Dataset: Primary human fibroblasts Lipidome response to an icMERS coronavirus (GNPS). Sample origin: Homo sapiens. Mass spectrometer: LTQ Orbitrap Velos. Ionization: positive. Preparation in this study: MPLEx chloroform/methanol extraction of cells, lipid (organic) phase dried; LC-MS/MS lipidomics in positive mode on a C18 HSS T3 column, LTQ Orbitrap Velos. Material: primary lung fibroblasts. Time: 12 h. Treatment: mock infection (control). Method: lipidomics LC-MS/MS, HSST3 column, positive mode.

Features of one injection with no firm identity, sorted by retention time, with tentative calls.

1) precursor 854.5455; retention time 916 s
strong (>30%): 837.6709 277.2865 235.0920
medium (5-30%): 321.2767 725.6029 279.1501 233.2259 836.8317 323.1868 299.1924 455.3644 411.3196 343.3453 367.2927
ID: The ion is C42H80NO16+. A better scan would help confirm this. Much of the strong signal is not assigned to this ion.

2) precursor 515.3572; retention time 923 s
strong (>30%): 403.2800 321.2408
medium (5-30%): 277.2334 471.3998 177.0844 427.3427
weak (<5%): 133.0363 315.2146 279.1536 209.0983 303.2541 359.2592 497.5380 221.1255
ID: Tentatively CC(C)(C)CC(C)(C)c1ccc(OCCOCCOCCOCCOCCOCCOCCO)cc1 (C28H50O8, [M+H]+). A better scan would help confirm this. (p = 0.61).
Structure candidates for C28H50O8 [M+H]+, most likely first: CC(C)(C)CC(C)(C)c1ccc(OCCOCCOCCOCCOCCOCCOCCO)cc1 (61%); CCCCCCCCc1ccc(OCCOCCOCCOCCOCCOCCOCCO)cc1 (3%); something else (36%)

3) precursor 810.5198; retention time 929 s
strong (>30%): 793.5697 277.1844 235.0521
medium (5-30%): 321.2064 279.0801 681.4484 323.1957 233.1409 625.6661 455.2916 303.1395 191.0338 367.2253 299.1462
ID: The ion is C40H76NO15+. A better scan would help confirm this.

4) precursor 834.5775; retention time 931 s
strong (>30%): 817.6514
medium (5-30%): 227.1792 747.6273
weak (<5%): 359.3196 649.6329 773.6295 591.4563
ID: Tentative composition C40H84NO16+. A better scan would help confirm this. Much of the strong signal is not assigned to this ion.

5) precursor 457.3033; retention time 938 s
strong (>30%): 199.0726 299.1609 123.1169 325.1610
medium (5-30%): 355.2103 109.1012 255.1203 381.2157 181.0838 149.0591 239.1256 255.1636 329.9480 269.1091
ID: By mass alone: 123.1169 C9H15+, 109.1012 C8H13+. No formula scored well. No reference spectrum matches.

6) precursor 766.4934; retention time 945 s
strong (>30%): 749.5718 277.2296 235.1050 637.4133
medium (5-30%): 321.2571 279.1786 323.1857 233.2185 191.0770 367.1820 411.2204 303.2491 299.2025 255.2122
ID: The ion is C38H72NO14+. A better scan would help confirm this. Much of the strong signal is not assigned to this ion.

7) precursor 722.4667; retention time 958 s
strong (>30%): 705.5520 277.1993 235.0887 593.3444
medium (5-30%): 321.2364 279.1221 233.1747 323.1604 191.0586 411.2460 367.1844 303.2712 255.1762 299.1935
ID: The ion is C36H68NO13+. A better scan would help confirm this. Much of the strong signal is not assigned to this ion.

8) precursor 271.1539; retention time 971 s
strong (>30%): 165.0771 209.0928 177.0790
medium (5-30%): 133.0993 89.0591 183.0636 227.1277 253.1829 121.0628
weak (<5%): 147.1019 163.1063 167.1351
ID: The ion is C14H23O5+. A better scan would help confirm this.

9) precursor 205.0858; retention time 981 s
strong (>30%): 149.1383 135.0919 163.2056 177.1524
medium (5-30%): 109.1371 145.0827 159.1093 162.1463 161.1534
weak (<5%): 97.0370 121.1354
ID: The ion is C12H13O3+. A better scan would help confirm this. Much of the strong signal is not assigned to this ion.

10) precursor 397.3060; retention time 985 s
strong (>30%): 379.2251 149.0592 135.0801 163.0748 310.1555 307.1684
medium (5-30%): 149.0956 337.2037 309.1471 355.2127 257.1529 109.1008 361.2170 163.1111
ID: By mass alone: 109.1008 C8H13+. No formula scored well. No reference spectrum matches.

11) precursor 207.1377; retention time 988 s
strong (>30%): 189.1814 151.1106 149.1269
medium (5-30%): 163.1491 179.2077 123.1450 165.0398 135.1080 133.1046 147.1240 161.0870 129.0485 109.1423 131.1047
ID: Losses from the precursor: CO2 to 163.1491. The ion is C13H19O2+. A better scan would help confirm this. Much of the strong signal is not assigned to this ion.

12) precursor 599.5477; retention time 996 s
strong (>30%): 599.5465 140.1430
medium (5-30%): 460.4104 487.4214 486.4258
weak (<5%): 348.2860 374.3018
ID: Ion C35H67N8+, likely [M+H]+ of C35H66N8; structure open. Likely class: Organonitrogen compounds. (p = 0.88).
Structure candidates for C35H66N8 [M+H]+, most likely first: CC(C)(C)CC(C)(C)Nc1nc2nc(n1)N(C1CC(C)(C)NC(C)(C)C1)CCCCCCN2C1CC(C)(C)NC(C)(C)C1 (25%); Cc1nc(NC2CCCCC2)nc(N(CCCCCCN(C)C2CC(C)(C)NC(C)(C)C2)C2CC(C)(C)NC(C)(C)C2)n1 (6%); something else (69%)

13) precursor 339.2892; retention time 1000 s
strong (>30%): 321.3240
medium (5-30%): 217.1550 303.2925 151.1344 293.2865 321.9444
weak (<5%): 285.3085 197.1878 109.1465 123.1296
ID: The ion is C21H39O3+. A better scan would help confirm this. Much of the strong signal is not assigned to this ion.

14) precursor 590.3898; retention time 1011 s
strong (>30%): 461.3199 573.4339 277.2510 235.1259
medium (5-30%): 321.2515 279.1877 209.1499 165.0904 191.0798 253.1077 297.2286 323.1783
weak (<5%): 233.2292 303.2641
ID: The ion is C30H56NO10+. A better scan would help confirm this.

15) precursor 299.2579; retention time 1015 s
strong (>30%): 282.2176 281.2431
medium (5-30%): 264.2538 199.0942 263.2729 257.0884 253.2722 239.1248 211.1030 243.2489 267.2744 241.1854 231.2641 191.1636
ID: Ion C18H35O3+, likely [M+H]+ of C18H34O3; structure open.

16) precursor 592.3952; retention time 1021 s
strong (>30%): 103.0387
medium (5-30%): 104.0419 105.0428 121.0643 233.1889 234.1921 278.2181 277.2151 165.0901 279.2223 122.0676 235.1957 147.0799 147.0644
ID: Tentative composition C30H56NO10+. The selected precursor is its M+2 isotope peak. (p = 0.71)

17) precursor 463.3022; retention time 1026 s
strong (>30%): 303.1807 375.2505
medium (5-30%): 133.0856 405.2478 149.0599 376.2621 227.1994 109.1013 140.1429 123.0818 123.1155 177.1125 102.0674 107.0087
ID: Ion C25H44NaO6+, likely [M+Na]+ of C25H44O6; structure open. This ion alone may not settle the call. (p = 0.85)

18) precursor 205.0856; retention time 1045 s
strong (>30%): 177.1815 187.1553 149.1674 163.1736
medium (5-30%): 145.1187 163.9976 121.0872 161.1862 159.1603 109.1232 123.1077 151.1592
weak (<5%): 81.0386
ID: Tentative composition C12H13O3+. A better scan would help confirm this. Much of the strong signal is not assigned to this ion.

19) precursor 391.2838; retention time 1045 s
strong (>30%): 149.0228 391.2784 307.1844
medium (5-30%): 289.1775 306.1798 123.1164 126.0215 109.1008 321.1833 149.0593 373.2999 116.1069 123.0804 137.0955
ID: By mass alone: 123.1164 C9H15+, 109.1008 C8H13+. No formula scored well. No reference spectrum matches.

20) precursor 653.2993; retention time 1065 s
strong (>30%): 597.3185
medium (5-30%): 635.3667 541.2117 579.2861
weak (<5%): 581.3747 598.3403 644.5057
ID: Tentative formulas, best first: C35H51KO7P+ 0.21. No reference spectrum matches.

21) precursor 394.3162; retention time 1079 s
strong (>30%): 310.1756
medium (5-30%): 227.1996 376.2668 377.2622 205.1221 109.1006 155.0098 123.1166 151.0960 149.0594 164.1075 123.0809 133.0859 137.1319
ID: By mass alone: 164.1075 C10H14NO+, 137.1319 C10H17+, 123.1166 C9H15+, 123.0809 C8H11O+, 109.1006 C8H13+. No formula scored well. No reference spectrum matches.

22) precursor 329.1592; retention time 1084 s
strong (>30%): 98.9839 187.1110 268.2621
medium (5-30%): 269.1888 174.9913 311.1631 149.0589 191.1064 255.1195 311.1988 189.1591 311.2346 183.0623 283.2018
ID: Tentative composition C16H25O7+. The call may need more than this one scan.

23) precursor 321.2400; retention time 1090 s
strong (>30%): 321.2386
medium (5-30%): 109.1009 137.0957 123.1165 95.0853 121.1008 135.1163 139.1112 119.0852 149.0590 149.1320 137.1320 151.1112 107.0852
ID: Tentative composition C18H34NaO3+. The call may need more than this one scan. (p = 0.60)

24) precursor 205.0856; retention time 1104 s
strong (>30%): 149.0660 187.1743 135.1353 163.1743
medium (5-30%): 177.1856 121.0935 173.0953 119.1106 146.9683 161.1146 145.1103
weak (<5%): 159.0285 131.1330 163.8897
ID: The ion is C12H13O3+. A better scan would help confirm this. Much of the strong signal is not assigned to this ion.

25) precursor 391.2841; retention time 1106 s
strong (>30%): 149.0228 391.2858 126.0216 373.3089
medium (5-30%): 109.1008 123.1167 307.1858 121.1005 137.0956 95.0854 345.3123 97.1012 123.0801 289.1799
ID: Tentative composition C24H39O4+. (p = 0.86)

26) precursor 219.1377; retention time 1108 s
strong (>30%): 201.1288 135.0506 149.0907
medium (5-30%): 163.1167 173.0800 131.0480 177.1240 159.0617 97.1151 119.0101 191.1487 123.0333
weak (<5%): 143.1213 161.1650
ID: Tentative composition C14H19O2+. Much of the strong signal is not assigned to this ion.

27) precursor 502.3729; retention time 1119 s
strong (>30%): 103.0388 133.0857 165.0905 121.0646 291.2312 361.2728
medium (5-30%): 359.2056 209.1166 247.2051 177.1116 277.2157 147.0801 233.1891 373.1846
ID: [M+NH4]+ of C27H48O7; a weak lead is CCCCCCCCCc1ccc(OCCOCCOCCOCCOCCOCCO)cc1 or something close to it. (p = 0.51).
Structure candidates for C27H48O7 [M+NH4]+, most likely first: CCCCCCCCCc1ccc(OCCOCCOCCOCCOCCOCCO)cc1 (11%); CCCCCCC(C)(C)c1ccc(OCCOCCOCCOCCOCCOCCO)cc1 (9%); something else (80%)

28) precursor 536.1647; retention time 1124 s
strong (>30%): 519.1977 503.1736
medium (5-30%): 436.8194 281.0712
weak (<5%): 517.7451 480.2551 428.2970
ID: Likely siloxane background ion. A better scan would help confirm this. (p = 0.93)

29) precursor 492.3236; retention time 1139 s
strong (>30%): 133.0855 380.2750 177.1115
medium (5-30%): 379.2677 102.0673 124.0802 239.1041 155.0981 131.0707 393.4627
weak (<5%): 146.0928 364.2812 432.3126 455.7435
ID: Tentative composition C28H47NO4P+. This ion alone may not settle the call.
